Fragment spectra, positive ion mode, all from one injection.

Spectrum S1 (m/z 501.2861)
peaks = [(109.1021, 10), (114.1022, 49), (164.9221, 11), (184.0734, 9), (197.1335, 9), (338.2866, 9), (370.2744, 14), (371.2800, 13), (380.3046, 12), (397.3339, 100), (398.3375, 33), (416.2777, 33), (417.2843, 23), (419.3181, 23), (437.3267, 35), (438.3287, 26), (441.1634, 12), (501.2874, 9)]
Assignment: By mass alone: 114.1022 C5H12N3+, 109.1021 C8H13+. No formula scored well. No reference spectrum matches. Observed at 5.7 min.

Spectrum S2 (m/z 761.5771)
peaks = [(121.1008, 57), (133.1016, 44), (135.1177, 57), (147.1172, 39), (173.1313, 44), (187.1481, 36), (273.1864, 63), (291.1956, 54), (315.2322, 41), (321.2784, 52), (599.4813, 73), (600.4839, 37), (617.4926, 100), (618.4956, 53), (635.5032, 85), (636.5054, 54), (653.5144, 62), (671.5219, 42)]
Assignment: By mass alone: 147.1172 C11H15+, 135.1177 C10H15+, 133.1016 C10H13+, 121.1008 C9H13+. No formula scored well. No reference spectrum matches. Observed at 5.8 min.

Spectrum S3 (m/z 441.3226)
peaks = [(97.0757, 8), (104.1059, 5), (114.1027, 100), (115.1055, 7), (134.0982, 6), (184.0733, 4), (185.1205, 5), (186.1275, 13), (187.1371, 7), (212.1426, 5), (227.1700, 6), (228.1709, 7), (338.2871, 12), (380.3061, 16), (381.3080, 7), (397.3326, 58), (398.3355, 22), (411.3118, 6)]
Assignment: Precursor loses CO2 to 397.3326. By mass alone: 114.1027 C5H12N3+, 97.0757 C5H9N2+. No formula scored well. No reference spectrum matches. Observed at 6.0 min.

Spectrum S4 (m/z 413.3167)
peaks = [(84.0808, 8, "C5H10N+"), (130.0860, 6, "C6H12NO2+"), (132.0806, 5, "C9H10N+"), (146.0982, 10), (148.1118, 7, "C10H14N+"), (198.1288, 7, "C14H16N+"), (200.1445, 5, "C14H18N+"), (209.1309, 6), (216.1392, 5, "C14H18NO+"), (228.1764, 7, "C16H22N+"), (261.1611, 10, "C15H21N2O2+"), (275.1765, 8, "C16H23N2O2+"), (289.1927, 10, "C17H25N2O2+"), (302.2004, 10, "C18H26N2O2+•"), (303.2061, 9), (368.2939, 42), (369.2969, 12), (413.3171, 100, "C26H41N2O2+ (precursor)")]
Assignment: Ion formula probably C26H41N2O2+. Another ion of the same compound would help confirm this. Estimated probability 0.52. Observed at 5.7 min.

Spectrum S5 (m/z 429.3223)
peaks = [(114.1027, 20, "C5H12N3+"), (131.0871, 19), (160.0750, 7), (200.1065, 7), (202.1214, 7), (242.1543, 14, "C16H20NO+"), (281.1956, 9), (285.1730, 8), (298.2157, 9), (351.2780, 15, "C19H35N4O2+ (loss of C6H6)"), (352.2659, 65, "C24H34NO+ (loss of CH7N3O)"), (353.2684, 17), (394.2859, 29, "C25H36N3O+ (loss of H2O + NH3)"), (411.3120, 100, "C25H39N4O+ (loss of H2O)"), (412.3151, 29), (413.3162, 12), (427.2999, 7), (429.3168, 10)]
Assignment: Likely formula C25H40N4O2 ([M+H]+, ion C25H41N4O2+). Estimated probability 0.75. Observed at 5.6 min.

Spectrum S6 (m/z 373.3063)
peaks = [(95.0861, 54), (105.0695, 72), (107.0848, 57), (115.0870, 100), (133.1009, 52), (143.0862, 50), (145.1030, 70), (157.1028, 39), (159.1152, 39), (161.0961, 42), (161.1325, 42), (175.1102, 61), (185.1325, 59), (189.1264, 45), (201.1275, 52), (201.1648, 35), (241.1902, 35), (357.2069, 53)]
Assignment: By mass alone: 161.1325 C12H17+, 143.0862 C11H11+, 133.1009 C10H13+, 115.0870 C5H11N2O+, 105.0695 C8H9+, 95.0861 C7H11+. No formula scored well. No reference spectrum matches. Observed at 5.5 min.

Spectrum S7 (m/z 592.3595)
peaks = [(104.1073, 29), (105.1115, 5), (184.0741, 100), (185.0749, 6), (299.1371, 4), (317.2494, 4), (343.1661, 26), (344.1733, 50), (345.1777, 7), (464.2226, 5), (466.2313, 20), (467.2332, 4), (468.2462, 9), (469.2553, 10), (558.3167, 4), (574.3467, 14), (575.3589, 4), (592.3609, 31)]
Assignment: By mass alone: 104.1073 C5H14NO+. Possible markers: 104.1073 (choline). Ranked ion formulas (unconfirmed): C31H50N3O8+, score 0.46. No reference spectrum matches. Observed at 5.2 min.

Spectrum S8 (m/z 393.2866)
peaks = [(107.0856, 5, "C8H11+"), (119.0858, 5, "C9H11+"), (147.1171, 8, "C11H15+"), (159.1160, 8), (161.1325, 6, "C12H17+"), (173.1328, 5, "C13H17+"), (199.1493, 5, "C15H19+"), (209.1296, 7, "C11H17N2O2+"), (213.1644, 4, "C16H21+"), (292.2033, 9, "C16H26N3O2+"), (293.1872, 6, "C16H25N2O3+"), (302.1869, 13), (319.2435, 5), (337.2533, 14), (355.2625, 15), (356.2657, 5), (376.2596, 100, "C21H34N3O3+ (loss of NH3)"), (377.2621, 22)]
Assignment: Ion formula probably C21H37N4O3+. Estimated probability 0.81. Observed at 6.1 min.
Structure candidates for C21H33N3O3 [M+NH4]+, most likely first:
- CC(C)(C)C(=O)Nc1cc(NC(=O)C(C)(C)C)cc(NC(=O)C(C)(C)C)c1: 30%
- something else: 70%

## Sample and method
Sample origin: Kyphosus
Mass spectrometer: maXis
Sample: method: polar C18, ESI positive, DDA, maXis HD; extract: 50% MeOH/H2O; gut section: midgut 4; material: gut digesta
Study: Fishgut Samples from Kona June 2019
Tags: fish, gut, GI tract, pyloric caecum, stomach
